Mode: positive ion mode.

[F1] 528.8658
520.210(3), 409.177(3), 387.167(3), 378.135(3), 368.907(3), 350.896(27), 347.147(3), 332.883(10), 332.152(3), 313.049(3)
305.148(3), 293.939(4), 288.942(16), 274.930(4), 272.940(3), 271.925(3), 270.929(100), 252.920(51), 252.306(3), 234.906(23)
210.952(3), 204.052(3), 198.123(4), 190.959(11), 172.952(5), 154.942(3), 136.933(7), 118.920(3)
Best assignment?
Reads as inorganic or metal-containing ion. It comes off at 5.2 min.

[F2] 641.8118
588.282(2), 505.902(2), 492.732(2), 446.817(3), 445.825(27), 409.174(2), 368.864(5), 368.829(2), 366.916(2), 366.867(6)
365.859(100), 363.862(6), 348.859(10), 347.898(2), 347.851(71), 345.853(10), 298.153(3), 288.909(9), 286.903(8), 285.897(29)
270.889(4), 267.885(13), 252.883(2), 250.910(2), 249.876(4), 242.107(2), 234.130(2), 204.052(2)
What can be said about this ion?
Reads as inorganic or metal-containing ion. It comes off at 5.4 min.

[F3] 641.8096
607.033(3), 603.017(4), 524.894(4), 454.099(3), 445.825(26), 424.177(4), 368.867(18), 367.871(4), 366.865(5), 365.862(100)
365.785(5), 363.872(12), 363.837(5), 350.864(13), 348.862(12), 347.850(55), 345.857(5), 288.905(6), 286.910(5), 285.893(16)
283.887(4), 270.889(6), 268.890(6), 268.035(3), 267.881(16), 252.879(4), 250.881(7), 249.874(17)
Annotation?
Reads as inorganic or metal-containing ion. It comes off at 5.4 min.

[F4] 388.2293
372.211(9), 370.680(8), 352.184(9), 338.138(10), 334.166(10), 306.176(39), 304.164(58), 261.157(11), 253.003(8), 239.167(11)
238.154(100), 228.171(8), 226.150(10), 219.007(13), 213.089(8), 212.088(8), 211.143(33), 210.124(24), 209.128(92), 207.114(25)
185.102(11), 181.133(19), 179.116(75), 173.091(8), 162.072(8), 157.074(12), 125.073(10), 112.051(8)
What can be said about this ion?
Low-mass fragments fit 125.073 C6H9N2O+. It comes off at 5.9 min.

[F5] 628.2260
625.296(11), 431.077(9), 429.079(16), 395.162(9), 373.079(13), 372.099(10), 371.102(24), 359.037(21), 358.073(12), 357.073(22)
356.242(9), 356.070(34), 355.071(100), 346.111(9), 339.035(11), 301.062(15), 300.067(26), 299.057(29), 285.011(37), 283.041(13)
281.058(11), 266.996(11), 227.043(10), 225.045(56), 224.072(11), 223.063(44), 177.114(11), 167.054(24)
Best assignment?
Ion formula probably C28H38NO15+. It comes off at 12.3 min.
Peaks:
  373.079 C15H17O11+
  356.070 C7H18NO15+
  355.071 C8H19O15+
  339.035 C14H11O10+
  300.067 C19H10NO3+
  299.057 C16H11O6+
  285.011 C7H9O12+
  266.996 C7H7O11+
  224.072 C14H10NO2+
  167.054 C5H11O6+

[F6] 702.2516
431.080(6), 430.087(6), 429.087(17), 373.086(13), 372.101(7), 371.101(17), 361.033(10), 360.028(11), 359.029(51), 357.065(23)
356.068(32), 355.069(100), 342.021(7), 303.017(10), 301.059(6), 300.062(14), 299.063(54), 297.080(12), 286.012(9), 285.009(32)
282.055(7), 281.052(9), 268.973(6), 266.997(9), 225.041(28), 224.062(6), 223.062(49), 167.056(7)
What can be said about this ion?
Reads as siloxane background ion. It comes off at 12.9 min.

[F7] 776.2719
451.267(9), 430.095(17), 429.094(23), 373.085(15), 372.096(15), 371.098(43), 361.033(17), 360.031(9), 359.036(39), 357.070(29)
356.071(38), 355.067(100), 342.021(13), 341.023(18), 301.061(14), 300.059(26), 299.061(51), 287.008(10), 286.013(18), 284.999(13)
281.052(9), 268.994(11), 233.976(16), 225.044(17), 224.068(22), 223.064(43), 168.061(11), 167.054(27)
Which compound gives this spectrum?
Reads as siloxane background ion. It comes off at 13.4 min.

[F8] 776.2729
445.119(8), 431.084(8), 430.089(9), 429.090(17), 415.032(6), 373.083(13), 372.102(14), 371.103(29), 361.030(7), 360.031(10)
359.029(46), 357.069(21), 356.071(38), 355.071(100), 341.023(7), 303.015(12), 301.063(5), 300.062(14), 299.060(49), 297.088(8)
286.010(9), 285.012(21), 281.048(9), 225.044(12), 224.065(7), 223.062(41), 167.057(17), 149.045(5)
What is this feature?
Reads as siloxane background ion. It comes off at 13.5 min.

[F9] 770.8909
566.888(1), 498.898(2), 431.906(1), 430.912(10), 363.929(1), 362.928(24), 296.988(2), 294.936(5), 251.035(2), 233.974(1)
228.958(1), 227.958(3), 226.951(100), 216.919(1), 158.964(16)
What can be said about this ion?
Likely salt cluster ion: C12H22O20P2Na8K+. It comes off at 14.1 min.

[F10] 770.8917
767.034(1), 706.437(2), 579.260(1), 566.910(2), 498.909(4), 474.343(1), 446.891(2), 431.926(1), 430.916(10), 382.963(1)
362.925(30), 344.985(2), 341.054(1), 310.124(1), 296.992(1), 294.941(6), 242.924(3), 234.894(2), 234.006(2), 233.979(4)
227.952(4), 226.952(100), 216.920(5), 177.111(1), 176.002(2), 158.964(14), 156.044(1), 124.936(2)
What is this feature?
Likely salt cluster ion: C12H22O20P2Na8K+. It comes off at 14.2 min.

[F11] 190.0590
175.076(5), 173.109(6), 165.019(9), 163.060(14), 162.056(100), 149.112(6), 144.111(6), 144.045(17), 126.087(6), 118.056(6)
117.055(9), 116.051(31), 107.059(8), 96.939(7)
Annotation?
Formula candidates: C9H8N3O2+ (score 0.25, explains 51%). It comes off at 14.3 min.

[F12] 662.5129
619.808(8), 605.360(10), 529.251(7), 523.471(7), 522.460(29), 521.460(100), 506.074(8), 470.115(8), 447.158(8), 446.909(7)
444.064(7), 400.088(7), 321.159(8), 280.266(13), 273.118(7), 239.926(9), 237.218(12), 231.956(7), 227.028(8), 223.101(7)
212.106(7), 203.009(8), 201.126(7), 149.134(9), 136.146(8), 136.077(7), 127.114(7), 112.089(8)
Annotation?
Low-mass fragments fit 149.134 C11H17+. Formula candidates: C36H73NO7P+ (score 0.44, explains 53%). It comes off at 14.4 min.

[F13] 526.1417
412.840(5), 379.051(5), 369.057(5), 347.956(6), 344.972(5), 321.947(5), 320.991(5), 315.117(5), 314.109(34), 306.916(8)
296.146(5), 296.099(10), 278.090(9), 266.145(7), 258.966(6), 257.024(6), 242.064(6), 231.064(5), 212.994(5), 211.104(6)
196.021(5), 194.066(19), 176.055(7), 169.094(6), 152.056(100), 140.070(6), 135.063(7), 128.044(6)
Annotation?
Formula candidates: C23H25N3NaO10+ (score 0.12, explains 92%). It comes off at 16.6 min.

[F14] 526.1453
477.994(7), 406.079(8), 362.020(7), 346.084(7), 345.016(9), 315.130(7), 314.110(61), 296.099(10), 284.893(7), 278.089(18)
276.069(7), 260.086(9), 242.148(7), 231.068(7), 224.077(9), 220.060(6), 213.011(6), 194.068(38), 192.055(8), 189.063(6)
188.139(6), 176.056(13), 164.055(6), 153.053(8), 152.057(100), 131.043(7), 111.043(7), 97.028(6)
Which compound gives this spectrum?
Not annotated. It comes off at 16.7 min.

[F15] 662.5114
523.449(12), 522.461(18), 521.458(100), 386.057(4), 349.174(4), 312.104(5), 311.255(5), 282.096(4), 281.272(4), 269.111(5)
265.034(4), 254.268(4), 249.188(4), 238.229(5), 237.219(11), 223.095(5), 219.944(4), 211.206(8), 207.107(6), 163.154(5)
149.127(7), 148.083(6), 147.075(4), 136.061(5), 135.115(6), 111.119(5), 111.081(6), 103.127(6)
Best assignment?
Low-mass fragments fit 149.127 C6H17N2O2+, 111.119 C8H15+. It comes off at 18.8 min.

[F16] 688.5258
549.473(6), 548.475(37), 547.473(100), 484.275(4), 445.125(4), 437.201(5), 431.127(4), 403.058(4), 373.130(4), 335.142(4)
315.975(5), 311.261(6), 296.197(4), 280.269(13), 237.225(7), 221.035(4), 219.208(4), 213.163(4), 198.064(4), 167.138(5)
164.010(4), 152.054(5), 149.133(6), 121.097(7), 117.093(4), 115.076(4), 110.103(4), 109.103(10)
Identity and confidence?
Ion formula probably C38H75NO7P+. It comes off at 19.1 min.
Peaks:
  547.473 C35H63O4+
  149.133 C11H17+
  109.103 C8H13+

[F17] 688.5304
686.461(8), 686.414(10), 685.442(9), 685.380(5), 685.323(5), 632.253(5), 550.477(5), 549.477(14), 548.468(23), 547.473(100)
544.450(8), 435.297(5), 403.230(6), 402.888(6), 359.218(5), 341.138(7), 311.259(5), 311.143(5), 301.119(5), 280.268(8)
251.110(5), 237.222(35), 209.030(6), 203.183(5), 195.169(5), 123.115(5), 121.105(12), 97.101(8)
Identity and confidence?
Ion formula probably C38H75NO7P+. It comes off at 19.6 min.
Peaks:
  548.468 C34H62NO4+
  547.473 C35H63O4+
  544.450 C31H63NO4P+
  311.259 C19H35O3+
  237.222 C16H29O+
  123.115 C9H15+
  97.101 C7H13+

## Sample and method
Study organism: Colostethus panamansis
Instrument: maXis
Medium: R2A broth
Setting: ventral skin
Extract: ethyl acetate
Project: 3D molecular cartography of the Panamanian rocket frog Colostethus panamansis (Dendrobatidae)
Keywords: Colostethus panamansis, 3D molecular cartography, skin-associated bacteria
